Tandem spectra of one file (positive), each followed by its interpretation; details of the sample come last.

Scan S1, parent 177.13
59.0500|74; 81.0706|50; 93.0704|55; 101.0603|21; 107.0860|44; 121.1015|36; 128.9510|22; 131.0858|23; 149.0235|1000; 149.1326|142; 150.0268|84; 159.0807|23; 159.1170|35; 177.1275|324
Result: Fragments with one fitting formula: 59.0500 C3H7O+. Eluted at 2516 s.

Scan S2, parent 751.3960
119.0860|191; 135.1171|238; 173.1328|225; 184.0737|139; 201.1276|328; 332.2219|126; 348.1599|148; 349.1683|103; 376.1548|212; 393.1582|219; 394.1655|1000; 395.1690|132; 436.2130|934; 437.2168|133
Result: Fragments with one fitting formula: 173.1328 C13H17+, 119.0860 C9H11+. Eluted at 2500 s.

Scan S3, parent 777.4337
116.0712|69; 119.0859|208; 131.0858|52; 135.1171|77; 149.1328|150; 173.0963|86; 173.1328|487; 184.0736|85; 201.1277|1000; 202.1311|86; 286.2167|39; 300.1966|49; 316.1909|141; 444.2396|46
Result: Fragments with one fitting formula: 173.1328 C13H17+, 131.0858 C10H11+, 119.0859 C9H11+, 116.0712 C5H10NO2+. Eluted at 2509 s.

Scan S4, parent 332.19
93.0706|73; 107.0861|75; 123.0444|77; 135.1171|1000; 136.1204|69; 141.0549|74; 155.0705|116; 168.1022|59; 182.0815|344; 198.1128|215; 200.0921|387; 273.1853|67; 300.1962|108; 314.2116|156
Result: Fragments with one fitting formula: 123.0444 C7H7O2+, 107.0861 C8H11+, 93.0706 C7H9+. Eluted at 2507 s.

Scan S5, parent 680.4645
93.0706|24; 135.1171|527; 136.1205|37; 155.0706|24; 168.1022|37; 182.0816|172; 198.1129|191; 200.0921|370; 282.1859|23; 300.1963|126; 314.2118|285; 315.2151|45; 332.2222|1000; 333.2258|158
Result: No confident match or formula. Eluted at 2507 s.

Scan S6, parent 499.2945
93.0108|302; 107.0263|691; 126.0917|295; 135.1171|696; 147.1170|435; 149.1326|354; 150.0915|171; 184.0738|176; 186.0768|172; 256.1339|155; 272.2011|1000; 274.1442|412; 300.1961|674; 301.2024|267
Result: Fragments with one fitting formula: 147.1170 C11H15+, 126.0917 C7H12NO+. Eluted at 2513 s.

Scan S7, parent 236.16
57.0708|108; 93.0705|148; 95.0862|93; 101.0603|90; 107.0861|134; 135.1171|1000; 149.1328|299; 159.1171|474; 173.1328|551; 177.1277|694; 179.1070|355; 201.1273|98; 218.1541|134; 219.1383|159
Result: Fragments with one fitting formula: 101.0603 C5H9O2+, 57.0708 C4H9+. Eluted at 2506 s.

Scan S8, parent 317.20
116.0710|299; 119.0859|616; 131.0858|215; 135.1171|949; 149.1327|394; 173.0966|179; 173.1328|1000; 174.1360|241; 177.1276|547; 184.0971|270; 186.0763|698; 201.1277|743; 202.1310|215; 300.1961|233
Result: Fragments with one fitting formula: 173.1328 C13H17+, 131.0858 C10H11+, 119.0859 C9H11+, 116.0710 C5H10NO2+. Eluted at 2516 s.

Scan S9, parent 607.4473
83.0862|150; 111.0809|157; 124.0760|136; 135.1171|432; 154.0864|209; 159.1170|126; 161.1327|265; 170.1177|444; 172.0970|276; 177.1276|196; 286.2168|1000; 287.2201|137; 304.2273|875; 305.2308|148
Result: The ion at 304.2273 would be the monomer if this is a proton-bound dimer. Fragments with one fitting formula: 161.1327 C12H17+, 159.1170 C12H15+, 124.0760 C7H10NO+, 111.0809 C7H11O+, 83.0862 C6H11+. Eluted at 2501 s.

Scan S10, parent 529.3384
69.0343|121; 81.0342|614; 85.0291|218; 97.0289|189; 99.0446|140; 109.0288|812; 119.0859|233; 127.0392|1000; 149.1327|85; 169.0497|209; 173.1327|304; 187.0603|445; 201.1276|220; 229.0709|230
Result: Fragments with one fitting formula: 173.1327 C13H17+, 119.0859 C9H11+, 109.0288 C6H5O2+, 99.0446 C5H7O2+, 97.0289 C5H5O2+, 85.0291 C4H5O2+, 81.0342 C5H5O+, 69.0343 C4H5O+. Eluted at 2504 s.

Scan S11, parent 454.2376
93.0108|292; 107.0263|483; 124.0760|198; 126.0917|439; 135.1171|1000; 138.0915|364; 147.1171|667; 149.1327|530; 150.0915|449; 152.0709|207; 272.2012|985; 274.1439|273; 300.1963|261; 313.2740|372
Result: Fragments with one fitting formula: 147.1171 C11H15+, 126.0917 C7H12NO+, 124.0760 C7H10NO+. Eluted at 2500 s.

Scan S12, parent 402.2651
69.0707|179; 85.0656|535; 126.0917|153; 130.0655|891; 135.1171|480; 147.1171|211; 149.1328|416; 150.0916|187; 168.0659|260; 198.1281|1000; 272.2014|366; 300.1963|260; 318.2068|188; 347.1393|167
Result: Fragments with one fitting formula: 147.1171 C11H15+, 130.0655 C9H8N+, 126.0917 C7H12NO+, 85.0656 C5H9O+, 69.0707 C5H9+. Eluted at 2515 s.

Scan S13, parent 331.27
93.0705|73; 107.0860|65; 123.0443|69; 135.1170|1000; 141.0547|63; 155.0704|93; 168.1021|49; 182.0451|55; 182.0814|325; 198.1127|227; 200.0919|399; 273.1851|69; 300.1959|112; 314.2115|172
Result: Fragments with one fitting formula: 123.0443 C7H7O2+, 107.0860 C8H11+, 93.0705 C7H9+. Eluted at 2513 s.

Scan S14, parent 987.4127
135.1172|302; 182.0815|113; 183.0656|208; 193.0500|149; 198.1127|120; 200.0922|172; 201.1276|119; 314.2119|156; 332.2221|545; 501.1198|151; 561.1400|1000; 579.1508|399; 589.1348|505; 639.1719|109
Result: No annotation. Eluted at 2506 s.

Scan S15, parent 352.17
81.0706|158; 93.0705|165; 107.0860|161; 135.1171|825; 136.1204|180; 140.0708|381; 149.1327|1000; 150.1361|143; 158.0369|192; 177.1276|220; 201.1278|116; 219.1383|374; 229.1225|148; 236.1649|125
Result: Fragments with one fitting formula: 107.0860 C8H11+, 93.0705 C7H9+, 81.0706 C6H9+. Eluted at 2511 s.

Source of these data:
Source: Aspergillus aculeatus
MS platform: Q Exactive
Data set: FAC-MS A terreus
